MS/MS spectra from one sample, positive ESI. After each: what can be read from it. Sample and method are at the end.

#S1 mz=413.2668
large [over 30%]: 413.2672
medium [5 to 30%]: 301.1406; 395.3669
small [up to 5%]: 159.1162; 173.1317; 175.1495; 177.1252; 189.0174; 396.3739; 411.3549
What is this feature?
Ion formula probably C24H38NaO4+. It comes off at 8.7 min.

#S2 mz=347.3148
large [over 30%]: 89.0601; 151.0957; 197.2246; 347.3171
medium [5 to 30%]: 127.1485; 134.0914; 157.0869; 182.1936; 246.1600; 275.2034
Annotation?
Ion formula C20H43O4+; adduct and structure open. This scan alone may not settle the call. Much of the strong signal is not assigned to this ion. It comes off at 7.2 min.

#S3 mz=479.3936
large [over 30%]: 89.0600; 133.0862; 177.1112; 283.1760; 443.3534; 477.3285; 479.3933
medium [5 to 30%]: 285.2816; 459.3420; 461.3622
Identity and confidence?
C26H55O7+; most likely C26H54O7 as [M+H]+. No structure assigned. It comes off at 7.7 min.

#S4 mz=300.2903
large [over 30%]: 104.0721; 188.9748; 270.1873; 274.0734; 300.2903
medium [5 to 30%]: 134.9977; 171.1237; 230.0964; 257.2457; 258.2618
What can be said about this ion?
Ion formula C18H38NO2+; adduct and structure open. Much of the strong signal is not assigned to this ion. It comes off at 10.0 min.

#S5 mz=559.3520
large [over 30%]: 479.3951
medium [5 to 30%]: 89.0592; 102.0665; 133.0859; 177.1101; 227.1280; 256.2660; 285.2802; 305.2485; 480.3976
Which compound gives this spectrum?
C26H55O10S+; most likely C26H54O10S as [M+H]+. No structure assigned. This scan alone may not settle the call. (p = 0.72). It comes off at 7.4 min.
Candidates for C26H54O10S [M+H]+, with the chance of each: CCCCCCCCCCCCCCOCCOCCOCCOCCOCCOCCOS(=O)(=O)O: 0.37; other: 0.63
Peak assignments: 89.0592 = C4H9O2+; 133.0859 = C6H13O3+; 227.1280 = C12H19O4+; 285.2802 = C18H37O2+; 305.2485 = C20H33O2+; 479.3951 = C26H55O7+

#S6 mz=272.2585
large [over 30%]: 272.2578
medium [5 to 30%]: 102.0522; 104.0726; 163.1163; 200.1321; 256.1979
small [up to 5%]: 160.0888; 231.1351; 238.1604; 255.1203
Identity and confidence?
Ion formula probably C16H34NO2+. It comes off at 9.6 min.

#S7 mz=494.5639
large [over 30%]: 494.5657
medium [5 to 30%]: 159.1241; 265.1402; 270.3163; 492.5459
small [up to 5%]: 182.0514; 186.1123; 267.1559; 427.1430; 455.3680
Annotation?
Ion formula probably C34H72N+. This scan alone may not settle the call. It comes off at 9.9 min.

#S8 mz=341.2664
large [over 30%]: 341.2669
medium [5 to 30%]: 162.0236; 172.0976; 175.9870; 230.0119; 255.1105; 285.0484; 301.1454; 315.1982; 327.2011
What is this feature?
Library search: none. Formula: undetermined. It comes off at 9.5 min.

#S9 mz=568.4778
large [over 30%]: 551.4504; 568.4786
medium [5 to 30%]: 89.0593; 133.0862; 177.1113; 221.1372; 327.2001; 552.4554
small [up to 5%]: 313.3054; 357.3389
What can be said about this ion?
[M+NH4]+ of C30H62O8; a weak lead is CCCCCCCCCCCCCCCCOCCOCCOCCOCCOCCOCCOCCO or something close to it. (p = 0.63). It comes off at 8.2 min.
Candidates for C30H62O8 [M+NH4]+, with the chance of each: CCCCCCCCCCCCCCCCOCCOCCOCCOCCOCCOCCOCCO: 0.63; other: 0.37
Peak assignments: 327.2001 = C14H31O8+; 551.4504 = C30H63O8+; 568.4786 = C30H66NO8+ (precursor)

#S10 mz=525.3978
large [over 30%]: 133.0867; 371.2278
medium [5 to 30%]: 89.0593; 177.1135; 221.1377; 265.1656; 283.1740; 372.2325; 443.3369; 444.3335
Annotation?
C27H57O9+; most likely C27H56O9 as [M+H]+. No structure assigned. This scan alone may not settle the call. (p = 0.71). It comes off at 6.5 min.
Candidates for C27H56O9 [M+H]+, with the chance of each: CCCCCCCCCCCOCCOCCOCCOCCOCCOCCOCCOCCO: 0.17; other: 0.83
Peak assignments: 89.0593 = C4H9O2+; 133.0867 = C6H13O3+; 221.1377 = C10H21O5+; 265.1656 = C12H25O6+; 283.1740 = C12H27O7+; 371.2278 = C16H35O9+; 443.3369 = C25H47O6+

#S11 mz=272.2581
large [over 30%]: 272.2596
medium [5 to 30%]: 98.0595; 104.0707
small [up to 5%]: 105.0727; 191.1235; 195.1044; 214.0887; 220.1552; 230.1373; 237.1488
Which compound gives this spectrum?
Ion formula C16H34NO2+; adduct and structure open. It comes off at 9.1 min.

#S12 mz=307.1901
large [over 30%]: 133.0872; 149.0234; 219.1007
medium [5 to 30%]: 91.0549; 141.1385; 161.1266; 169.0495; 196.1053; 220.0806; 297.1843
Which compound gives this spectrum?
[M+H]+ of C18H26O4; a weak lead is Dipentyl phthalate, CCCCCOC(=O)c1ccccc1C(=O)OCCCCC or something close to it. It comes off at 7.2 min.

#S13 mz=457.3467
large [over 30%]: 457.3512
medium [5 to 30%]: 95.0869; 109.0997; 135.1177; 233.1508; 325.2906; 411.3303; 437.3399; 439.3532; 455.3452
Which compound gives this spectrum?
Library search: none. Formula: undetermined. Losses from the precursor: HF to 437.3399. Fragments with one fitting formula: 135.1177 C10H15+. It comes off at 7.4 min.

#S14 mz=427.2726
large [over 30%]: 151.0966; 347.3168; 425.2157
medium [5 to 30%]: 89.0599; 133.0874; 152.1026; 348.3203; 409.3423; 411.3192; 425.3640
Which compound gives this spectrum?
[M+H]+ of C20H42O7S; a weak lead is 2-[2-(2-tetradecoxyethoxy)ethoxy]ethyl hydrogen sulfate, CCCCCCCCCCCCCCOCCOCCOCCOS(=O)(=O)O or something close to it. (p = 0.69). It comes off at 7.1 min.
Candidates for C20H42O7S [M+H]+, with the chance of each: 2-[2-(2-tetradecoxyethoxy)ethoxy]ethyl hydrogen sulfate, CCCCCCCCCCCCCCOCCOCCOCCOS(=O)(=O)O: 0.69; other: 0.31
Peak assignments: 89.0599 = C4H9O2+; 151.0966 = C6H15O4+; 347.3168 = C20H43O4+

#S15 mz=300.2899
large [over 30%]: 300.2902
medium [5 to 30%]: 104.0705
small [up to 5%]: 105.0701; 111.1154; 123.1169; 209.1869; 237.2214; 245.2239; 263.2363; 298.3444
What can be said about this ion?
Ion formula C18H38NO2+; adduct and structure open. It comes off at 6.4 min.

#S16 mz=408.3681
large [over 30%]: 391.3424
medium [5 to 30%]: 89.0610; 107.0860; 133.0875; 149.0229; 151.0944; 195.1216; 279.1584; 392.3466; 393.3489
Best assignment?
Ion formula probably C22H50NO5+. Another ion of the same compound would help confirm this. (p = 0.80). It comes off at 7.7 min.
Peak assignments: 107.0860 = C8H11+; 195.1216 = C8H19O5+; 391.3424 = C22H47O5+

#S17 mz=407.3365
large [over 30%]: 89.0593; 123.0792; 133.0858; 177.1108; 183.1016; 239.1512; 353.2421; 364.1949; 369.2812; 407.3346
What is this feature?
[M+H]+ of C22H46O6; a weak lead is Laureth-5, CCCCCCCCCCCCOCCOCCOCCOCCOCCO or something close to it. Much of the strong signal is not assigned to this ion. It comes off at 6.1 min.

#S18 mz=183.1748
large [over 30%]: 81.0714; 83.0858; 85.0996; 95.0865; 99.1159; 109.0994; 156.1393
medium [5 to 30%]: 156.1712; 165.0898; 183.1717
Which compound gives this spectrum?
Ion formula C12H23O+; adduct and structure open. This scan alone may not settle the call. Much of the strong signal is not assigned to this ion. It comes off at 6.6 min.

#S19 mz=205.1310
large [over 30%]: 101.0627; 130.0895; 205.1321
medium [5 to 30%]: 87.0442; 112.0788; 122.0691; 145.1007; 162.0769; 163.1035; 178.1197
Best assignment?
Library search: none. Formula: undetermined. Losses from the precursor: HCN to 178.1197. It comes off at 9.9 min.

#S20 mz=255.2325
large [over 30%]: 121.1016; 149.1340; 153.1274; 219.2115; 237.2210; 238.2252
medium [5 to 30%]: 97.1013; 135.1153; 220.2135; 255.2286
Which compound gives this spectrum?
A weak lead: FA 16:1, C16H30O2, [M+H]+. (p = 0.60). It comes off at 7.5 min.
Peak assignments: 97.1013 = C7H13+; 121.1016 = C9H13+; 153.1274 = C10H17O+; 219.2115 = C16H27+; 237.2210 = C16H29O+

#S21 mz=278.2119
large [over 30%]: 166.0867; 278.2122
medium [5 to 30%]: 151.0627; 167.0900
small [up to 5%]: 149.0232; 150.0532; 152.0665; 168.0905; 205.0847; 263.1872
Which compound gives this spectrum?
Likely 2-Ethylhexyl 4-(dimethylamino)benzoate, CCCCC(CC)COC(=O)c1ccc(N(C)C)cc1 (C17H27NO2, [M+H]+). (p = 0.80). It comes off at 7.5 min.
Candidates for C17H27NO2 [M+H]+, with the chance of each: 2-Ethylhexyl 4-(dimethylamino)benzoate, CCCCC(CC)COC(=O)c1ccc(N(C)C)cc1: 0.80; octyl 4-(dimethylamino)benzoate, CCCCCCCCOC(=O)c1ccc(N(C)C)cc1: 0.08; other: 0.12
Peak assignments: 151.0627 = C8H9NO2+•; 166.0867 = C9H12NO2+ from *OC(=O)c1ccc(N(C)C)cc1; 278.2122 = C17H28NO2+ (precursor)

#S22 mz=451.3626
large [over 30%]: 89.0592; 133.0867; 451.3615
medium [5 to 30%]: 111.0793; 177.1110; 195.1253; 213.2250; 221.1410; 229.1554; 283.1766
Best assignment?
C24H51O7+; most likely C24H50O7 as [M+H]+. No structure assigned. It comes off at 6.1 min.

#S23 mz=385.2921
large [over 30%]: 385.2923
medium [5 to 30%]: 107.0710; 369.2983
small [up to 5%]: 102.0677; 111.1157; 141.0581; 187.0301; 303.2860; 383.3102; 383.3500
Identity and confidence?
Ion formula probably C20H42NaO5+. Another ion of the same compound would help confirm this. It comes off at 7.1 min.

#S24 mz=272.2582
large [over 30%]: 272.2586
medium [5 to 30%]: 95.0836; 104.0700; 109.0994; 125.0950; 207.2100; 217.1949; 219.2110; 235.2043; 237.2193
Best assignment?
Ion formula C16H34NO2+; adduct and structure open. It comes off at 6.5 min.

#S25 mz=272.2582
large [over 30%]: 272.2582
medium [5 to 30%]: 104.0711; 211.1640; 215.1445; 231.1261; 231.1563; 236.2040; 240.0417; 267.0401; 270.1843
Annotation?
Ion formula probably C16H34NO2+. It comes off at 10.0 min.

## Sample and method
Listed for the study as a whole: Homo sapiens, environmental samples
MS platform: maXis
Preparation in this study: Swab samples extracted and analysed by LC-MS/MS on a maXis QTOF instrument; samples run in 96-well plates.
Material: house floor surface
Title: Amazon skin and environmental samples
Accession: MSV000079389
